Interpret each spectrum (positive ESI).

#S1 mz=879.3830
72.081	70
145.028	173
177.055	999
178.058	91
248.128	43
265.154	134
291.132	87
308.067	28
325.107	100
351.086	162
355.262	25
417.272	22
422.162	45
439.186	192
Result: Ion formula probably C48H55N4O12+. Retention time: 3.8 min.
Fragment ions: 72.081 C4H10N+; 145.028 C9H5O2+; 177.055 C10H9O3+; 248.128 C14H18NO3+; 265.154 C14H21N2O3+; 439.186 C24H27N2O6+

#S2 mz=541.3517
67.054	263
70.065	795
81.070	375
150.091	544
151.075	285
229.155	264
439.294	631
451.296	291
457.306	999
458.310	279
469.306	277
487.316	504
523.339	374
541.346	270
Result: By mass alone: 150.091 C9H12NO+, 81.070 C6H9+, 70.065 C4H8N+, 67.054 C5H7+. Commonly read as 70.065 (proline immonium), though other structures fit. Retention time: 3.8 min.

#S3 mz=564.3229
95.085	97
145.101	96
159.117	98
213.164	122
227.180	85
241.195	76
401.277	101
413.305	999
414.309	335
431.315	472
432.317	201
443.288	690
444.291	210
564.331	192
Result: Composition C27H50NO9S+; not identified further. Retention time: 3.8 min.

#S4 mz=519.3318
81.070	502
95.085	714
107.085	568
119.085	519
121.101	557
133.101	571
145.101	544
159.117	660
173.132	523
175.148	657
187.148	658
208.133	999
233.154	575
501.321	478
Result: Ion formula probably C30H47O7+. Retention time: 3.8 min.
Fragment ions: 81.070 C6H9+; 95.085 C7H11+; 107.085 C8H11+; 119.085 C9H11+; 133.101 C10H13+; 145.101 C11H13+; 159.117 C12H15+; 173.132 C13H17+; 175.148 C13H19+; 187.148 C14H19+; 233.154 C15H21O2+; 501.321 C30H45O6+

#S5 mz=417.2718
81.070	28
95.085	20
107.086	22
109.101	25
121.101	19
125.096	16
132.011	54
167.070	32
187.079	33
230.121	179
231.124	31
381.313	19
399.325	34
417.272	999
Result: By mass alone: 109.101 C8H13+, 107.086 C8H11+, 95.085 C7H11+, 81.070 C6H9+. Retention time: 3.9 min.

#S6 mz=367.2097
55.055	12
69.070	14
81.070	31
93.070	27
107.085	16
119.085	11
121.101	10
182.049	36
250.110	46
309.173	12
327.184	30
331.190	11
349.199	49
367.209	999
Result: Ion formula probably C18H32NaO6+. Another ion of the same compound would help confirm this. Retention time: 3.9 min.
Fragment ions: 55.055 C4H7+; 69.070 C5H9+; 81.070 C6H9+; 93.070 C7H9+; 107.085 C8H11+; 119.085 C9H11+; 349.199 C18H30NaO5+; 367.209 C18H32NaO6+ (precursor)

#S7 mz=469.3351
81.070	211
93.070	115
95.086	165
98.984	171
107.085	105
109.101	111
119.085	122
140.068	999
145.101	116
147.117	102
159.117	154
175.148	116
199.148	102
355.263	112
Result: By mass alone: 159.117 C12H15+, 147.117 C11H15+, 145.101 C11H13+, 119.085 C9H11+, 109.101 C8H13+, 107.085 C8H11+, 95.086 C7H11+, 93.070 C7H9+, 81.070 C6H9+. Retention time: 3.9 min.

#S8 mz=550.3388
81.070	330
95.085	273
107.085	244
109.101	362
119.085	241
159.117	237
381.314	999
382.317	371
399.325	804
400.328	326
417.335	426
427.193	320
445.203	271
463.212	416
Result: Composition C27H52NO8S+; not identified further. This scan alone may not settle the call. Retention time: 3.9 min.

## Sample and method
Source: Mus musculus
Acquired on: Q Exactive
Preparation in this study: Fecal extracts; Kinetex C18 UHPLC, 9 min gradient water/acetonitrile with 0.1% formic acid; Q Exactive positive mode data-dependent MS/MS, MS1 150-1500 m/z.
Material: feces
Strain: C57BL/6N
Method: C18 UHPLC, Q Exactive, positive mode
Data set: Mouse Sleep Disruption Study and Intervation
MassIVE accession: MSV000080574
